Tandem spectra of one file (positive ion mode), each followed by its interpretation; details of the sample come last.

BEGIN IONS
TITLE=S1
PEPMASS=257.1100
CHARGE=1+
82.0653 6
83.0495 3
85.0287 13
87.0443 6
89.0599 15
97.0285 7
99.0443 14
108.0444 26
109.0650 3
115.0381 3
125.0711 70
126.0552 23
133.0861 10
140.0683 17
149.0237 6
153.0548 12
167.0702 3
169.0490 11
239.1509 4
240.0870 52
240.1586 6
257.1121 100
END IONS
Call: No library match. Formula: undetermined. Low-mass fragments fit 89.0599 C4H9O2+, 87.0443 C4H7O2+, 85.0287 C4H5O2+, 82.0653 C5H8N+. RT 0.5 min.

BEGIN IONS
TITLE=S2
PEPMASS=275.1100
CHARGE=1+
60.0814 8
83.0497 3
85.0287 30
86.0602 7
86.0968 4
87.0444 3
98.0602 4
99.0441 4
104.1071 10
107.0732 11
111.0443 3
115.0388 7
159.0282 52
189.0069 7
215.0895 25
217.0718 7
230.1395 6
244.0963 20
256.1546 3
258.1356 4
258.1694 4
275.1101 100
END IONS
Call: The ion is C10H20NaO7+. This scan alone may not settle the call. RT 0.5 min.

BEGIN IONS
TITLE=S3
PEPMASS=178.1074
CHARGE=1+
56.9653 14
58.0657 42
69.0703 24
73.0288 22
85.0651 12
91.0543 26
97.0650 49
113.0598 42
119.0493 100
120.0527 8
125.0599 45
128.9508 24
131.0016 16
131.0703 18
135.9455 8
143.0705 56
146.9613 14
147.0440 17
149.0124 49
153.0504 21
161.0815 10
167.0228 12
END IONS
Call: The ion is C7H16NO4+. (p = 1.00). RT 0.5 min.
Assigned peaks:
69.0703 = C5H9+
73.0288 = C3H5O2+
85.0651 = C5H9O+ (C2H7NO3 lost)
97.0650 = C6H9O+ (CH7NO3 lost)
113.0598 = C6H9O2+ (CH7NO2 lost)
125.0599 = C7H9O2+ (2 H2O + NH3 lost)
131.0703 = C6H11O3+ (CH5NO lost)
143.0705 = C7H11O3+ (H2O + NH3 lost)
161.0815 = C7H13O4+ (NH3 lost)

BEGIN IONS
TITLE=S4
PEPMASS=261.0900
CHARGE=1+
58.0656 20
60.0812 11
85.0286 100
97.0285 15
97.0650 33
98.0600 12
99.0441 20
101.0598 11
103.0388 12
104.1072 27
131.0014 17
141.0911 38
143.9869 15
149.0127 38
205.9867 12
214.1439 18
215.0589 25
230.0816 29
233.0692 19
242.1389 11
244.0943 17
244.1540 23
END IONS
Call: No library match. Formula: undetermined. Low-mass fragments fit 104.1072 C5H14NO+, 103.0388 C4H7O3+, 85.0286 C4H5O2+, 60.0812 C3H10N+, 58.0656 C3H8N+. RT 0.5 min.

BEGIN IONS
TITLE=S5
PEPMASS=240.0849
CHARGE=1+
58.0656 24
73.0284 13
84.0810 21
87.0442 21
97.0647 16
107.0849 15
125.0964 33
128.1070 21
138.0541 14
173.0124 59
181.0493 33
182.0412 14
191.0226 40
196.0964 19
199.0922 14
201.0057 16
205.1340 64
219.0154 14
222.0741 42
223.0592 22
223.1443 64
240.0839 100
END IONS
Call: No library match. Formula: undetermined. Mass differences fit NH3 to 223.0592, H2O to 222.0741. Low-mass fragments fit 107.0849 C8H11+, 87.0442 C4H7O2+, 84.0810 C5H10N+, 73.0284 C3H5O2+, 58.0656 C3H8N+. RT 0.5 min.

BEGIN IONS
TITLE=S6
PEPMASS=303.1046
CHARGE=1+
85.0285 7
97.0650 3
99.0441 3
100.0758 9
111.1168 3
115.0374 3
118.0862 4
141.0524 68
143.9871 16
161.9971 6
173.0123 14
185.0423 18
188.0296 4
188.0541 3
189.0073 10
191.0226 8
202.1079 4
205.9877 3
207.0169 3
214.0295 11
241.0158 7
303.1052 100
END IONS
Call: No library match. Formula: undetermined. Mass differences fit C6H10O5 to 141.0524. Low-mass fragments fit 118.0862 C5H12NO2+, 85.0285 C4H5O2+. RT 0.5 min.

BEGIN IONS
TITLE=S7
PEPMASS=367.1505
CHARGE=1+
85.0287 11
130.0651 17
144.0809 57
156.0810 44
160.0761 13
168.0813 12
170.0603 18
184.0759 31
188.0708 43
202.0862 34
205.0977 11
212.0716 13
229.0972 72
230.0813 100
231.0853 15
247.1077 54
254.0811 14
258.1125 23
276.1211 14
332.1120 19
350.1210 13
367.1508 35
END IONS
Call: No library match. Tentative formulas, best first: C17H23N2O7+ (score 0.93, explains 93%). Top candidate: [M+H]+ of C17H22N2O7. Assuming C17H23N2O7+: main product ions: 332.1120 C17H18NO6+, 258.1125 C15H16NO3+, 254.0811 C15H12NO3+, 247.1077 C13H15N2O3+, 230.0813 C13H12NO3+, 229.0972 C13H13N2O2+, 205.0977 C11H13N2O2+, 202.0862 C12H12NO2+, 188.0708 C11H10NO2+, 184.0759 C12H10NO+, 170.0603 C11H8NO+, 168.0813 C12H10N+, 160.0761 C10H10NO+, 156.0810 C11H10N+, 144.0809 C10H10N+, 130.0651 C9H8N+, 85.0287 C4H5O2+. Mass differences fit H2O + NH3 to 332.1120, C6H10O5 to 205.0977. RT 0.5 min.

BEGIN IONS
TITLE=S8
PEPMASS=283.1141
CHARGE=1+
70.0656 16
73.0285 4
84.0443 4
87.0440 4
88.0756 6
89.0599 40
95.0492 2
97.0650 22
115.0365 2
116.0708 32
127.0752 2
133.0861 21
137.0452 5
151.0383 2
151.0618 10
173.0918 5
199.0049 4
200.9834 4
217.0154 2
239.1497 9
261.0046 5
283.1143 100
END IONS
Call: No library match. Tentative formulas, best first: C9H19N2O8+ (score 0.13, explains 81%). Low-mass fragments fit 173.0918 C7H13N2O3+, 116.0708 C5H10NO2+, 89.0599 C4H9O2+, 88.0756 C4H10NO+, 87.0440 C4H7O2+, 84.0443 C4H6NO+, 73.0285 C3H5O2+, 70.0656 C4H8N+. RT 0.6 min.

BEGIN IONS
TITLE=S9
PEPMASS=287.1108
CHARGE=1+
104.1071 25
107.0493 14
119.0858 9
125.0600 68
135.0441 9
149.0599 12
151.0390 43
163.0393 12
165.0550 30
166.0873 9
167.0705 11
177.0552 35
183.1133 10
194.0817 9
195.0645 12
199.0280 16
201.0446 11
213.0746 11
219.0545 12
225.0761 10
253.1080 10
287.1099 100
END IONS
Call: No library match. Formula: undetermined. Low-mass fragments fit 166.0873 C9H12NO2+, 119.0858 C9H11+, 104.1071 C5H14NO+. RT 0.7 min.

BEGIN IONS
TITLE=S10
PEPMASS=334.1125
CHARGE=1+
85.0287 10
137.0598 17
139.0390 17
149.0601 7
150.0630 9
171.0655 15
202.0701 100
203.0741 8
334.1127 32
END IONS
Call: C12H17N5NaO5+; most likely C12H17N5O5 as [M+Na]+. No structure assigned. Class: Purine nucleosides. (p = 0.90). RT 0.7 min.
Chance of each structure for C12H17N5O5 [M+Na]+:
N2,N2-Dimethylguanosine, CN(C)c1nc2c(ncn2C2OC(CO)C(O)C2O)c(=O)[nH]1, p=0.30
CCNc1nc2c(ncn2C2OC(CO)C(O)C2O)c(=O)[nH]1, p=0.04
none of these, p=0.66
Assigned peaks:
85.0287 = C4H5O2+
137.0598 = C8H9O2+
139.0390 = C7H7O3+
149.0601 = C9H9O2+
202.0701 = C7H9N5NaO+
334.1127 = C12H17N5NaO5+ (precursor)

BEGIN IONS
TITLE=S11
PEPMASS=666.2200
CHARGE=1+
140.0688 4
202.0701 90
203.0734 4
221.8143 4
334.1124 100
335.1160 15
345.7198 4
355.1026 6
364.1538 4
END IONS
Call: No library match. Tentative formulas, best first: C34H36NO13+ (score 0.22, explains 83%). RT 0.7 min.

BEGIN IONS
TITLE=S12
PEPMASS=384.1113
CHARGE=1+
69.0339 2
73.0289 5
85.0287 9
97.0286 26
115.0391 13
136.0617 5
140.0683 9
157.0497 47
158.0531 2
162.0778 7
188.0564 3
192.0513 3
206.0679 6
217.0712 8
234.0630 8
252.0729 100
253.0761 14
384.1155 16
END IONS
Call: [M+H]+ of C14H17N5O8; a weak lead is S-N6-succinyladenosine, O=C(O)CC(Nc1ncnc2c1ncn2C1OC(CO)C(O)C1O)C(=O)O or something close to it. (p = 0.61). RT 0.7 min.
Chance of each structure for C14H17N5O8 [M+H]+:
S-N6-succinyladenosine, O=C(O)CC(Nc1ncnc2c1ncn2C1OC(CO)C(O)C1O)C(=O)O, p=0.35
none of these, p=0.65
Assigned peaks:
73.0289 = C3H5O2+
85.0287 = C4H5O2+
97.0286 = C5H5O2+
115.0391 = C5H7O3+
136.0617 = C5H6N5+
157.0497 = C7H9O4+
162.0778 = C7H8N5+
206.0679 = C8H8N5O2+
234.0630 = C9H8N5O3+
252.0729 = C9H10N5O4+
384.1155 = C14H18N5O8+ (precursor)

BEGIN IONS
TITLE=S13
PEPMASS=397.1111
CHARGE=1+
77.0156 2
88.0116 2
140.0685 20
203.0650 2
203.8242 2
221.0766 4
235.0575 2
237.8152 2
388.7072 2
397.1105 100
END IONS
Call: Ion formula probably C16H22NaO10+. This scan alone may not settle the call. RT 0.8 min.

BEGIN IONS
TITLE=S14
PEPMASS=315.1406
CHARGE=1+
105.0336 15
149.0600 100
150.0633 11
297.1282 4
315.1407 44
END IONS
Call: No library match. Formula: undetermined. RT 0.8 min.

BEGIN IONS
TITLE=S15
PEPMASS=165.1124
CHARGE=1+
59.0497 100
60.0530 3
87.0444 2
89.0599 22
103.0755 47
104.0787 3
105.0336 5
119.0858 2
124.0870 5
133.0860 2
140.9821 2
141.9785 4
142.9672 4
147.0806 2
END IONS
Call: Tentatively Triethylene glycol monomethyl ether, COCCOCCOCCO (C7H16O4, [M+H]+). Class: Organooxygen compounds. (p = 0.64). RT 0.8 min.
Chance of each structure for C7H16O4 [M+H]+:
Triethylene glycol monomethyl ether, COCCOCCOCCO, p=0.64
none of these, p=0.36
Assigned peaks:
59.0497 = C3H7O+
89.0599 = C4H9O2+ (C3H8O2 lost)
103.0755 = C5H11O2+ (C2H6O2 lost)

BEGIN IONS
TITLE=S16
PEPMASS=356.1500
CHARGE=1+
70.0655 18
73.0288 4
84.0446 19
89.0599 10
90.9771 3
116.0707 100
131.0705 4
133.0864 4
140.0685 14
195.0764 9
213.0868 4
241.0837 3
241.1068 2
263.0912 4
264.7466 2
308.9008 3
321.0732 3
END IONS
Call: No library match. Formula: undetermined. Low-mass fragments fit 116.0707 C5H10NO2+, 89.0599 C4H9O2+, 84.0446 C4H6NO+, 70.0655 C4H8N+. RT 0.8 min.

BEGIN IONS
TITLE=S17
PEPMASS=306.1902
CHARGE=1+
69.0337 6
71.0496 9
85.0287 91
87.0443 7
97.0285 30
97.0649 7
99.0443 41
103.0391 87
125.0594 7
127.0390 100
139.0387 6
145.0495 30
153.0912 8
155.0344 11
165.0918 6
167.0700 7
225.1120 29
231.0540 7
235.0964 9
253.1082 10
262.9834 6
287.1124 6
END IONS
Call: C14H28NO6+; most likely C14H24O6 as [M+NH4]+. No structure assigned. (p = 0.84). RT 0.9 min.
Assigned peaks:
69.0337 = C4H5O+
71.0496 = C4H7O+
85.0287 = C4H5O2+
87.0443 = C4H7O2+
97.0285 = C5H5O2+
97.0649 = C6H9O+
99.0443 = C5H7O2+
103.0391 = C4H7O3+
125.0594 = C7H9O2+
127.0390 = C6H7O3+
139.0387 = C7H7O3+
145.0495 = C6H9O4+
153.0912 = C9H13O2+
155.0344 = C7H7O4+
165.0918 = C10H13O2+
167.0700 = C9H11O3+
225.1120 = C12H17O4+ (C2H11NO2 lost)

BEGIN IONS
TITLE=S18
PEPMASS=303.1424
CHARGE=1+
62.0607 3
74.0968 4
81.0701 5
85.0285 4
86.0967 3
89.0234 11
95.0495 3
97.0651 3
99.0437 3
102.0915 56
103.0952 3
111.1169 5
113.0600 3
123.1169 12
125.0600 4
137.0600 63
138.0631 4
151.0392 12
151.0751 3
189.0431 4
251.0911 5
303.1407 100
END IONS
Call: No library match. Formula: undetermined. Low-mass fragments fit 123.1169 C9H15+, 111.1169 C8H15+, 89.0234 C3H5O3+, 86.0967 C5H12N+, 85.0285 C4H5O2+, 81.0701 C6H9+, 74.0968 C4H12N+, 62.0607 C2H8NO+. RT 0.9 min.

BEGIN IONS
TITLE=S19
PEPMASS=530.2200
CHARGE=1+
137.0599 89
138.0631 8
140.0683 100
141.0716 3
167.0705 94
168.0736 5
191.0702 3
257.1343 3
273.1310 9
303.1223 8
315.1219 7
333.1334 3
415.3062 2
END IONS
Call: Ion formula probably C24H36NO12+. This scan alone may not settle the call. (p = 0.67). RT 1.0 min.
Assigned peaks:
137.0599 = C8H9O2+
167.0705 = C9H11O3+
303.1223 = C17H19O5+

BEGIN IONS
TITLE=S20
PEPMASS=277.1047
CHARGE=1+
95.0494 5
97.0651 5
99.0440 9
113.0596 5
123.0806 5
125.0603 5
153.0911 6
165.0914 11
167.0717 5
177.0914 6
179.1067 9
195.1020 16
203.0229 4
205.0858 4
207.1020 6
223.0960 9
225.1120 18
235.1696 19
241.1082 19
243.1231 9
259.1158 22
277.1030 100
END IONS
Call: Ion formula probably C10H17N2O7+. The call may need more than this one scan. RT 1.0 min.

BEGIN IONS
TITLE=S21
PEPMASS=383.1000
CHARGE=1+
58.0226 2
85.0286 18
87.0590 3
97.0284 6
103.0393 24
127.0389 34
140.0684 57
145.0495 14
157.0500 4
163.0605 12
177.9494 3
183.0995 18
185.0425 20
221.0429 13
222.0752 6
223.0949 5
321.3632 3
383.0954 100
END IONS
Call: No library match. Formula: undetermined. Low-mass fragments fit 103.0393 C4H7O3+, 85.0286 C4H5O2+. RT 1.0 min.

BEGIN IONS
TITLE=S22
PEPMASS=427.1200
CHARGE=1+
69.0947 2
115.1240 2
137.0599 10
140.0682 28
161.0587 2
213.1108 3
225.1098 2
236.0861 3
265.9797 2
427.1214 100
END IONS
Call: Ion formula probably C17H24NaO11+. Another ion of the same compound would help confirm this. RT 1.0 min.

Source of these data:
Species: Homo sapiens
Instrument: Q Exactive
Run details: time: day 4; method: C18 reverse phase, positive ESI, Q Exactive; extract: ethanol-water (9:1); material: feces
